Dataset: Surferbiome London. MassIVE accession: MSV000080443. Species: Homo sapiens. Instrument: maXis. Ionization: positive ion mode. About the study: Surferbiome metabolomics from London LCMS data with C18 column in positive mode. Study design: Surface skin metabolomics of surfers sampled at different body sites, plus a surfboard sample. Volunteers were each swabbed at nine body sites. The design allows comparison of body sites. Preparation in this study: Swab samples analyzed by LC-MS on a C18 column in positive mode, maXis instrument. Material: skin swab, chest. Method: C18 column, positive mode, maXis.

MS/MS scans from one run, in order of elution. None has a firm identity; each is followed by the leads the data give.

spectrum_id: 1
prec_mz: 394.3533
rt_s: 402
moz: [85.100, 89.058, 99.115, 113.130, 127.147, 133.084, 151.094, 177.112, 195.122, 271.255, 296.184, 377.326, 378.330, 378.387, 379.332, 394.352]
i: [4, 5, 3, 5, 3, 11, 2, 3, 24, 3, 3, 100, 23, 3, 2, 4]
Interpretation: Ion formula probably C21H48NO5+. This ion alone may not settle the call. Estimated probability 0.69.
Peaks:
- 195.122 = C8H19O5+
- 377.326 = C21H45O5+ (loss of NH3)
- 394.352 = C21H48NO5+ (precursor)

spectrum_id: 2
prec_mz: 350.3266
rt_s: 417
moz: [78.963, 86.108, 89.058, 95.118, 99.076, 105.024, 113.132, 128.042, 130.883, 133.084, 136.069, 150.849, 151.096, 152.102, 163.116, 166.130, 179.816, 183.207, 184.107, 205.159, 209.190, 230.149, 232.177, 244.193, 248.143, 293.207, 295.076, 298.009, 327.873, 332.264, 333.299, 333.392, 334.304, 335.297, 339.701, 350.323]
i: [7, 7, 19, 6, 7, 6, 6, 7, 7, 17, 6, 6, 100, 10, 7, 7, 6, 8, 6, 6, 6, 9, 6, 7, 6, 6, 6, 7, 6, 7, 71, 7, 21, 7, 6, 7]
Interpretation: C19H44NO4+; most likely C19H40O4 as [M+NH4]+. No structure assigned. Estimated probability 0.74.
Structure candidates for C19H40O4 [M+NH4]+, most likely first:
- 2-[2-(2-tridecoxyethoxy)ethoxy]ethanol, CCCCCCCCCCCCCOCCOCCOCCO (0.46)
- 2-[2-(2-tridecan-2-yloxyethoxy)ethoxy]ethanol, CCCCCCCCCCCC(C)OCCOCCOCCO (0.06)
- 2-[2-[2-(11-methyldodecoxy)ethoxy]ethoxy]ethanol, CC(C)CCCCCCCCCCOCCOCCOCCO (0.04)
- none of these (0.44)
Peaks:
- 113.132 = C8H17+
- 151.096 = C6H15O4+
- 333.299 = C19H41O4+ (loss of NH3)
- 350.323 = C19H44NO4+ (precursor)

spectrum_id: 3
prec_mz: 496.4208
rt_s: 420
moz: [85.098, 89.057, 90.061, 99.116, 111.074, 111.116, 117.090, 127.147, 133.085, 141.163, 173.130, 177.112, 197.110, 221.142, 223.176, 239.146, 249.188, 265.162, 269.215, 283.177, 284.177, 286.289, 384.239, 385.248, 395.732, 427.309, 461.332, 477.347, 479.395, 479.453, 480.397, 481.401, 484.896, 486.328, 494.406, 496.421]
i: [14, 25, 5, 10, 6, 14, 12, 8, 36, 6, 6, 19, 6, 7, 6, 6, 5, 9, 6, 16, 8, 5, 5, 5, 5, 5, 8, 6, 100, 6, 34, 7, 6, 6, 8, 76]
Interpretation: C26H58NO7+; most likely C26H54O7 as [M+NH4]+. No structure assigned. Likely class: Organooxygen compounds. Estimated probability 0.88.
Structure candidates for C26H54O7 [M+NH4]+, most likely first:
- 3,6,9,12,15,18-Hexaoxadotriacontan-1-ol, CCCCCCCCCCCCCCOCCOCCOCCOCCOCCOCCO (0.59)
- none of these (0.41)
Peaks:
- 99.116 = C7H15+
- 111.116 = C8H15+
- 117.090 = C6H13O2+
- 127.147 = C9H19+
- 141.163 = C10H21+
- 265.162 = C12H25O6+
- 479.395 = C26H55O7+ (loss of NH3)
- 496.421 = C26H58NO7+ (precursor)

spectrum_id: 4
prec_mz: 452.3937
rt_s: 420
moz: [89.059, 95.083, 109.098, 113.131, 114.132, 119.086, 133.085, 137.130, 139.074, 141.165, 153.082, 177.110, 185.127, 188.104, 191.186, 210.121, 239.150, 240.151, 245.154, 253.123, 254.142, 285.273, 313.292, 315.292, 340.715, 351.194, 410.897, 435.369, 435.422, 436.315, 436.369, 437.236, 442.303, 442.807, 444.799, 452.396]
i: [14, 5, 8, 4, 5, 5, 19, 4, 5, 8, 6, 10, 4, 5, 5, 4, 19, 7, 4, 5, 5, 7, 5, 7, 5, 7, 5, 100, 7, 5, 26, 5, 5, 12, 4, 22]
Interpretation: Ion formula probably C24H54NO6+. This scan alone may not settle the call.

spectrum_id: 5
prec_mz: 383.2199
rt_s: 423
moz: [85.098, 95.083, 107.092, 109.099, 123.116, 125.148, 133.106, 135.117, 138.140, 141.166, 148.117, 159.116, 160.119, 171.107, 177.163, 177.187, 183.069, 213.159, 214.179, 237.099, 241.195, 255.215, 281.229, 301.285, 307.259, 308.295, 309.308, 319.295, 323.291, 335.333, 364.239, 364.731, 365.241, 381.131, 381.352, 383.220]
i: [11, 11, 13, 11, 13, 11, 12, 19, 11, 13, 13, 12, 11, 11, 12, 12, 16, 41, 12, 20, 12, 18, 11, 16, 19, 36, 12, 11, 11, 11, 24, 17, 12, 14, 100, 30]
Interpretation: Fragments with one fitting formula: 159.116 C12H15+, 123.116 C9H15+.

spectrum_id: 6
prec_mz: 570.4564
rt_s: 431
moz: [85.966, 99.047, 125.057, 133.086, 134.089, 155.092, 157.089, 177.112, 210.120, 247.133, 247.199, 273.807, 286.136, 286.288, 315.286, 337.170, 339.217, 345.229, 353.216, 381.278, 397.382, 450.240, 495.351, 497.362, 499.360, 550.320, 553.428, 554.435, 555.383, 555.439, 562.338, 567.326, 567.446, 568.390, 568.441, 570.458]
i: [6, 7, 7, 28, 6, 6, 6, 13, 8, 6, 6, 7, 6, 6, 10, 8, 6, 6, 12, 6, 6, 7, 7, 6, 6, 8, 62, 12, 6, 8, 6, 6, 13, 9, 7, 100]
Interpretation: Mass differences fit NH3 to 553.428.

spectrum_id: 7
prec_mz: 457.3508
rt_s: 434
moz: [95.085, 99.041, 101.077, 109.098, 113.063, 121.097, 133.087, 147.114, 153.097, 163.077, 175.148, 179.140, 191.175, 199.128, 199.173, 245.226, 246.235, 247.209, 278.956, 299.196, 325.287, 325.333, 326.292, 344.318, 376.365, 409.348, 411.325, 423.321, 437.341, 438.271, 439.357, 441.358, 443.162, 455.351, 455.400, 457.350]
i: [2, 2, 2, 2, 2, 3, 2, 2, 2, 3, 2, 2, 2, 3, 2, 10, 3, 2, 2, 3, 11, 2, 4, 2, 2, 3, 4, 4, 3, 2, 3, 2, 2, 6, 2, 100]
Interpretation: Mass differences fit HF to 437.341. Fragments with one fitting formula: 121.097 C4H13N2O2+, 95.085 C7H11+.

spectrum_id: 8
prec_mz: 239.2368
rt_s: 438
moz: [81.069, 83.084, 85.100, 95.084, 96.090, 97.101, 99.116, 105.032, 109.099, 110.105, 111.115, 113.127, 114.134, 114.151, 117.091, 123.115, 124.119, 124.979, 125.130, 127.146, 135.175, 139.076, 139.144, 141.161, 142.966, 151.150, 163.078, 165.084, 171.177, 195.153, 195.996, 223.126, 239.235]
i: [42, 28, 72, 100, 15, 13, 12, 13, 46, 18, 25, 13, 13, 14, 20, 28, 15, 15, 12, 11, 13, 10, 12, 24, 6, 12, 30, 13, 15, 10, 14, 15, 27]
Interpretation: Fragments with one fitting formula: 99.116 C7H15+, 97.101 C7H13+, 81.069 C6H9+.

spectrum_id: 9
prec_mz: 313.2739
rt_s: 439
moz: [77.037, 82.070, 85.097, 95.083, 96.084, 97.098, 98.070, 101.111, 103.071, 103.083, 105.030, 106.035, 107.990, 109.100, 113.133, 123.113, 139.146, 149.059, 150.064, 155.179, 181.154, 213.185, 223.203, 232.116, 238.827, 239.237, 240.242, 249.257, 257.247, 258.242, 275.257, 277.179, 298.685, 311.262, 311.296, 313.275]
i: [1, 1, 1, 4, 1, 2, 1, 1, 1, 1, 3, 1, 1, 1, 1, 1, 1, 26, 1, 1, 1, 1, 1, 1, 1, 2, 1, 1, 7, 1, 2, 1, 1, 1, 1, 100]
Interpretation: Ion formula probably C19H37O3+. This scan alone may not settle the call.

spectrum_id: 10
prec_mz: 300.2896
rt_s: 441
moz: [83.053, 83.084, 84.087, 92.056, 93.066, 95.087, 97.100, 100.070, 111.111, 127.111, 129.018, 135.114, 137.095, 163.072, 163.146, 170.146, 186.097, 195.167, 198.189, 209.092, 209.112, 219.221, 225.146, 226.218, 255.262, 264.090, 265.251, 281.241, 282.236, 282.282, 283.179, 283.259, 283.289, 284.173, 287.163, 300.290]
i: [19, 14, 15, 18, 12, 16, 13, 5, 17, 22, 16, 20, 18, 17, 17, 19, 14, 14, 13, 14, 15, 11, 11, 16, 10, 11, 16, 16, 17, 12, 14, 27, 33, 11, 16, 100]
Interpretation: Ion formula C18H38NO2+; adduct and structure open. Much of the strong signal is not assigned to this ion.

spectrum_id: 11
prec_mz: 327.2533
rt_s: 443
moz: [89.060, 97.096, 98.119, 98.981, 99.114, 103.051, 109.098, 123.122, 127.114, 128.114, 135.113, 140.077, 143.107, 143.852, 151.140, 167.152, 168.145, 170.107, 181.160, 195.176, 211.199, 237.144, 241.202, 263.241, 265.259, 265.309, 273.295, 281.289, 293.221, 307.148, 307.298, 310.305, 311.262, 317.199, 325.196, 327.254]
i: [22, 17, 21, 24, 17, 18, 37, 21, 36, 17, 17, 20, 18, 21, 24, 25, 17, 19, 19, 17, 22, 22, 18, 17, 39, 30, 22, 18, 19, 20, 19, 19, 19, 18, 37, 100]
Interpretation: Ion formula probably C19H35O4+. This spectrum alone may not be enough to confirm it. Much of the strong signal is not assigned to this ion.

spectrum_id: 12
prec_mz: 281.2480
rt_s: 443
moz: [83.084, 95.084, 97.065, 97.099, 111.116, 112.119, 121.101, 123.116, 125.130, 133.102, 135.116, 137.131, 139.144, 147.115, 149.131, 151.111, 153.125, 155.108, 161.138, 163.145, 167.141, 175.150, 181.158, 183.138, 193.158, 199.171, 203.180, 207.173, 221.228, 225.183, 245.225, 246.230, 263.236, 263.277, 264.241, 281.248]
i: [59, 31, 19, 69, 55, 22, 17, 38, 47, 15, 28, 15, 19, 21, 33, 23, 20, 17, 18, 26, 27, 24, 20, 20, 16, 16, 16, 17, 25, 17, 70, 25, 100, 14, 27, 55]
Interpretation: Ion formula C18H33O2+; adduct and structure open. May be an in-source fragment.

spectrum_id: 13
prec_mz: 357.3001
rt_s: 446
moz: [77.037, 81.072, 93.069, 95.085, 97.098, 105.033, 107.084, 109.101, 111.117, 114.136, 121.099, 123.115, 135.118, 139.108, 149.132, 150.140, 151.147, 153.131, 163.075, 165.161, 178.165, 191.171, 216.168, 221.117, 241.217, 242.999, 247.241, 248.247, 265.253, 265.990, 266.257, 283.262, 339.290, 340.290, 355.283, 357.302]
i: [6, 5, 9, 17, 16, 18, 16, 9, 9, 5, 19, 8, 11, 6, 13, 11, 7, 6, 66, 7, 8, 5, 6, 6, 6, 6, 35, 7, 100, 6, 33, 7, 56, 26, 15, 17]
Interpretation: A weak lead: MG 18:1, C21H40O4, [M+H]+. Estimated probability 0.56.
Peaks:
- 77.037 = C6H5+
- 93.069 = C7H9+
- 95.085 = C7H11+
- 105.033 = C7H5O+
- 107.084 = C8H11+
- 109.101 = C8H13+
- 111.117 = C8H15+
- 149.132 = C11H17+
- 151.147 = C11H19+
- 247.241 = C18H31+
- 265.253 = C18H33O+ (loss of C3H8O3)
- 283.262 = C18H35O2+ (loss of C3H6O2)
- 339.290 = C21H39O3+ (loss of H2O)
- 357.302 = C21H41O4+ (precursor)

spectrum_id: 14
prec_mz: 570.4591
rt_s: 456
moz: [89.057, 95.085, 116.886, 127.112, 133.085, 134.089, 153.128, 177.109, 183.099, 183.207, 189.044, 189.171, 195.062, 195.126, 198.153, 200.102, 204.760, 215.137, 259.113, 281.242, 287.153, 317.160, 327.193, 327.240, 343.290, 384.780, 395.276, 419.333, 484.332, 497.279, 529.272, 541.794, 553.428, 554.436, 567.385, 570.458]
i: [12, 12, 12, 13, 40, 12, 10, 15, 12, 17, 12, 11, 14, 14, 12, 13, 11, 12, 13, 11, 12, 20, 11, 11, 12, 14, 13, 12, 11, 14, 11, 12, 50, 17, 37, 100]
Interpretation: Ion formula probably C29H64NO9+. This spectrum alone may not be enough to confirm it.

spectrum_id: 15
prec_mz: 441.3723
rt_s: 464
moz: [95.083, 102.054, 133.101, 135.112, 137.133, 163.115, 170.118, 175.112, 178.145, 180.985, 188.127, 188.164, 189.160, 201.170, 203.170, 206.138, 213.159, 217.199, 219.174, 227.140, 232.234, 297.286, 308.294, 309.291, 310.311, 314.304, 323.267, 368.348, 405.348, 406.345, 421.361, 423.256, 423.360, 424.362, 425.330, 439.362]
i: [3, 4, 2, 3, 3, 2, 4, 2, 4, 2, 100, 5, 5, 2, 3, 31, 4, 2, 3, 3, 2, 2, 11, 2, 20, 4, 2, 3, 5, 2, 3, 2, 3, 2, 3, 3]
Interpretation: Ion formula probably C30H49O2+. Much of the strong signal is not assigned to this ion.
